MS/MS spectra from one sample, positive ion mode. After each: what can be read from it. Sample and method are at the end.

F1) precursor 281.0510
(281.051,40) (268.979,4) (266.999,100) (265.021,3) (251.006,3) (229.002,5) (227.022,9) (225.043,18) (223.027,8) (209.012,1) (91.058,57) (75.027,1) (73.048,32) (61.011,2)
Likely siloxane background ion. Estimated probability 0.95. Eluted at 1 s.

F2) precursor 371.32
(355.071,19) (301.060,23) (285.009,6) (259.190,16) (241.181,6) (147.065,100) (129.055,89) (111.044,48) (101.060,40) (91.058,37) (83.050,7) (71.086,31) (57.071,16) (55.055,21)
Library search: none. No confident formula. Small ions: 147.065 C6H11O4+, 129.055 C6H9O3+, 111.044 C6H7O2+, 83.050 C5H7O+. Eluted at 1 s.

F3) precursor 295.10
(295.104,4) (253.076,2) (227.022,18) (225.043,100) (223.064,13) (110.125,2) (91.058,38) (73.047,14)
Likely siloxane background ion. Estimated probability 0.95. Eluted at 2 s.

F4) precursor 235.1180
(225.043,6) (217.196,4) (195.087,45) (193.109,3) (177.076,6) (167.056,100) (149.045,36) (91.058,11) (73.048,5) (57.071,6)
Likely siloxane background ion. Estimated probability 0.95. Eluted at 3 s.

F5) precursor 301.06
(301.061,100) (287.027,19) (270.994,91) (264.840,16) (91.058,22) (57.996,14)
Likely inorganic or metal-containing ion. A better scan would help confirm this. Estimated probability 0.78. Eluted at 3 s.

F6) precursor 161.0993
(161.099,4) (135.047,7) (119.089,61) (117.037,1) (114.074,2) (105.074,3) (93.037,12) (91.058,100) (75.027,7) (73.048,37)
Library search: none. No confident formula. Eluted at 3 s.

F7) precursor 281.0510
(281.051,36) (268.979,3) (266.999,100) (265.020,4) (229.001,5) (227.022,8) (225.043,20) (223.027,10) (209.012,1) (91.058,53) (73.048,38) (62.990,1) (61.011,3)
Likely siloxane background ion. Estimated probability 0.95. Eluted at 3 s.

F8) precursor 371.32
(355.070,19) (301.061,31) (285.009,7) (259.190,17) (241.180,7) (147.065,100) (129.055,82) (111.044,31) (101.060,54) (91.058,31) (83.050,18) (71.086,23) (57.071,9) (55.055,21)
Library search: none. No confident formula. Small ions: 147.065 C6H11O4+, 129.055 C6H9O3+, 111.044 C6H7O2+, 101.060 C5H9O2+. Eluted at 4 s.

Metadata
Organism or sample type: Epicoccum nigrum
MS platform: Q Exactive Plus
Preparation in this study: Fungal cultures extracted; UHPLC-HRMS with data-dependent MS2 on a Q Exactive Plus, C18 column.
Method: UHPLC-HRMS ddMS2 C18 Q Exactive Plus
Data set: environmental fungi dataset 01
Accession: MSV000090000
